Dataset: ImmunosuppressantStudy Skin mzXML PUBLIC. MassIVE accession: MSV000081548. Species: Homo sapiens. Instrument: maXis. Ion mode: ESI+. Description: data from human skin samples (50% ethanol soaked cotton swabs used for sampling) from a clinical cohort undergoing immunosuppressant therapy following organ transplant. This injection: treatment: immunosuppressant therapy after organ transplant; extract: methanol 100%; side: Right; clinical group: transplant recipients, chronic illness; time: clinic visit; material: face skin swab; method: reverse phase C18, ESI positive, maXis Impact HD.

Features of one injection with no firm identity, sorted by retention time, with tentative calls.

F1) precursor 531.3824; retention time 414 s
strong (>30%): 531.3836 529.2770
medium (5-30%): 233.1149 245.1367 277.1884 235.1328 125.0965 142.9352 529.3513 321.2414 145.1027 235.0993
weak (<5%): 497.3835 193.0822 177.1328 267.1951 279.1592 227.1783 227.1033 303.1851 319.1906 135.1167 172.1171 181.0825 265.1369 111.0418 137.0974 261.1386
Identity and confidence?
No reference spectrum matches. Formula: undetermined. By mass alone: 135.1167 C10H15+, 125.0965 C8H13O+.

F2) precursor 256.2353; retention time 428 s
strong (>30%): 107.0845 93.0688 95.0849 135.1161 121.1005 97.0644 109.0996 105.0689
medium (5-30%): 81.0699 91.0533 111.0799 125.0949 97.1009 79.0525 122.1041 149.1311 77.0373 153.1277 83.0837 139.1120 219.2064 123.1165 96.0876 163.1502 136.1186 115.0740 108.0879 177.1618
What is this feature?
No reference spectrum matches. Formula: undetermined.

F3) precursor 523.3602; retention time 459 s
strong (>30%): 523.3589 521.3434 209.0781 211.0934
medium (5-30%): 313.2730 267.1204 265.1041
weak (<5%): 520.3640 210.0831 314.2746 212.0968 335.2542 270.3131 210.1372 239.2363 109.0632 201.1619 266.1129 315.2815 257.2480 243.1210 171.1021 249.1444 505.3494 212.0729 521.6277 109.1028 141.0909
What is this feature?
Composition C28H52NaO7+; not identified further. Confidence 1.00.

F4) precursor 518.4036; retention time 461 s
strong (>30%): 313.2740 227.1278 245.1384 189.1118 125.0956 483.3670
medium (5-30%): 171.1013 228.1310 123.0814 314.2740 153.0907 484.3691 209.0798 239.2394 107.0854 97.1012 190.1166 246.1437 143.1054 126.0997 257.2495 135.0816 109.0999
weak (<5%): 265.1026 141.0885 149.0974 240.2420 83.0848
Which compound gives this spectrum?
Fragments: 313.2740 C19H37O3+, 245.1384 C12H21O5+, 227.1278 C12H19O4+. Tentative composition C28H56NO7+.

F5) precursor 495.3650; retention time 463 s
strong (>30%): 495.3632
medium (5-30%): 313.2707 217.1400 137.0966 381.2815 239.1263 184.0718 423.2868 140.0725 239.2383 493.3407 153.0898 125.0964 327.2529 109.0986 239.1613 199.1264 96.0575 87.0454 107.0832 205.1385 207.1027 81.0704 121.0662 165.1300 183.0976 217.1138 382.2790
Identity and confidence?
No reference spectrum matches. Formula: undetermined. By mass alone: 137.0966 C9H13O+, 125.0964 C8H13O+, 81.0704 C6H9+.

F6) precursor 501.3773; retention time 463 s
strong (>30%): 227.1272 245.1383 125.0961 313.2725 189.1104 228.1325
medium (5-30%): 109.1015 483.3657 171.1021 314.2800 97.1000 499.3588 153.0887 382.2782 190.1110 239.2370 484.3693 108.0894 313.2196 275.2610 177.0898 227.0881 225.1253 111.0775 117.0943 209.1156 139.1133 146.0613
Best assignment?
Tentative composition C28H53O7+.

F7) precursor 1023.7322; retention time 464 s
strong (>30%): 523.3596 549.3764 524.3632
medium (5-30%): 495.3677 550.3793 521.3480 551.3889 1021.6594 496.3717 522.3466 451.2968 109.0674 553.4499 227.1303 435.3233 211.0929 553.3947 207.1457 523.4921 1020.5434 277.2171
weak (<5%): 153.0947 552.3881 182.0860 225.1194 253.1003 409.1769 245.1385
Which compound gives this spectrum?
Tentative composition C56H104NaO14+. This scan alone may not settle the call. Some main peaks are unassigned, so the spectrum may be mixed.

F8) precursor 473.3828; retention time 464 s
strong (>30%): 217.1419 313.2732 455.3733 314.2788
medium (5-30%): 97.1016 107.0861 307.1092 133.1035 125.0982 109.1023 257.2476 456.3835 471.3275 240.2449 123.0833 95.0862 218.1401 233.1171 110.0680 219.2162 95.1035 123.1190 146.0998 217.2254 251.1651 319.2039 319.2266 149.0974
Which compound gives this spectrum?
Tentative composition C27H53O6+.

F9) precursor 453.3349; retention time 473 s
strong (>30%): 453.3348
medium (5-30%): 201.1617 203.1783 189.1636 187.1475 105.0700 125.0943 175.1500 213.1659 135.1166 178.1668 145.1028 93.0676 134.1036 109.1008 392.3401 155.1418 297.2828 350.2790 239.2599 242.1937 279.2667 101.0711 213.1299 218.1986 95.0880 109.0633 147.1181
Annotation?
Composition C30H45O3+; not identified further. This scan alone may not settle the call.

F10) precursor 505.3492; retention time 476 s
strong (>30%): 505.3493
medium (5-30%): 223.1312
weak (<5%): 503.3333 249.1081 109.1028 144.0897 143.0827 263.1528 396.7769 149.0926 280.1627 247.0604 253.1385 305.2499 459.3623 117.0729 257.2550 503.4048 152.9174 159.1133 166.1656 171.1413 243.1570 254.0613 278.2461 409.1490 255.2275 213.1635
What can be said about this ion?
Tentative composition C28H50NaO6+. This scan alone may not settle the call.

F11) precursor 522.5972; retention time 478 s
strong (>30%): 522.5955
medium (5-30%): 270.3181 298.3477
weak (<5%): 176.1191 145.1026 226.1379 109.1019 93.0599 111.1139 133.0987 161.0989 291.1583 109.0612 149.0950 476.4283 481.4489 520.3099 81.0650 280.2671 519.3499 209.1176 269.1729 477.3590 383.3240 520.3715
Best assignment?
Composition C36H76N+; not identified further.

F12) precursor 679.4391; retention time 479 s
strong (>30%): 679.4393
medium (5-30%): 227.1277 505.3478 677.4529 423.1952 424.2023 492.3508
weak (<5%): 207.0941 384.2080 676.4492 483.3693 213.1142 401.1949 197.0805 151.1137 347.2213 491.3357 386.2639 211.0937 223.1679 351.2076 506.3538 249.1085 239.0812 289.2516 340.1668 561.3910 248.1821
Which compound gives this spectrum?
Tentative composition C36H64NaO10+.

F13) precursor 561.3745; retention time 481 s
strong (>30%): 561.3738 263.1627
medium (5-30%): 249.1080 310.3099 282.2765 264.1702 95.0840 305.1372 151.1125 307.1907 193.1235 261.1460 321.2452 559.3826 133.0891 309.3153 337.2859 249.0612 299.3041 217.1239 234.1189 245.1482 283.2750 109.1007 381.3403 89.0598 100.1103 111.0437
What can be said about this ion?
Tentative composition C31H54NaO7+. This scan alone may not settle the call. Confidence 0.72.

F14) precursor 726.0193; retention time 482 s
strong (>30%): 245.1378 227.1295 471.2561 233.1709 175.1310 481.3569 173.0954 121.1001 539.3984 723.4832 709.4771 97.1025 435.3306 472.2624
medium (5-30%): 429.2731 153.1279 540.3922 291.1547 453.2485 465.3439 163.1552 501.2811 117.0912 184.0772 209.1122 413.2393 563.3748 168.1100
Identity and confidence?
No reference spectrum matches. Formula: undetermined. By mass alone: 163.1552 C6H19N4O+, 153.1279 C10H17O+.

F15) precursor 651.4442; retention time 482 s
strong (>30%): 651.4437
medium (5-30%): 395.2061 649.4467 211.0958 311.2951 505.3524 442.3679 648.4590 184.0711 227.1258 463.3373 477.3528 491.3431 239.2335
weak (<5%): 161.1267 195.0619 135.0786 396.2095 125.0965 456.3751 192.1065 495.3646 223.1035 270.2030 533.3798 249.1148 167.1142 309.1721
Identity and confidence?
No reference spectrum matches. Formula: undetermined. By mass alone: 125.0965 C8H13O+.

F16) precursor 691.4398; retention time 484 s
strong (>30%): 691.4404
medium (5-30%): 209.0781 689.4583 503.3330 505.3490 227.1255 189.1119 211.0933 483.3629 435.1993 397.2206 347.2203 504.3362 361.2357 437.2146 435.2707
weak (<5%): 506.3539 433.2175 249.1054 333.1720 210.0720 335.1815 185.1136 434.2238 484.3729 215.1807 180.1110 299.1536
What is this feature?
Tentative composition C37H64NaO10+.

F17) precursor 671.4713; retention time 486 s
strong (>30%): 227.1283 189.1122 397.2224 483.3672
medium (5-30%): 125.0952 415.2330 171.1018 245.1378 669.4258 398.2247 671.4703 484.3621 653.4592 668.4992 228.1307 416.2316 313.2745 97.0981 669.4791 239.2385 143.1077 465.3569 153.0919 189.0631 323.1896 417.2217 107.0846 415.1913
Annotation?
Tentative composition C37H67O10+.

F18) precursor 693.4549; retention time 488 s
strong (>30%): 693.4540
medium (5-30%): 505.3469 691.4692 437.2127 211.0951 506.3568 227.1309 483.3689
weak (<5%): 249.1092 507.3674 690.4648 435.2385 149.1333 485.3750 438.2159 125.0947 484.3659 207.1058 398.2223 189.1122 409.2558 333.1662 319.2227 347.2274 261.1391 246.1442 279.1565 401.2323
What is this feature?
Tentative composition C37H66NaO10+.

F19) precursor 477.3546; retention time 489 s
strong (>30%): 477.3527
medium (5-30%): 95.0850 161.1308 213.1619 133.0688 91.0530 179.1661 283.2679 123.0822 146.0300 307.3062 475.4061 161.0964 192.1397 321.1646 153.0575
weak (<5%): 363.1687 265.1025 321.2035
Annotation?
Tentative composition C27H50NaO5+. This spectrum alone may not be enough to confirm it.
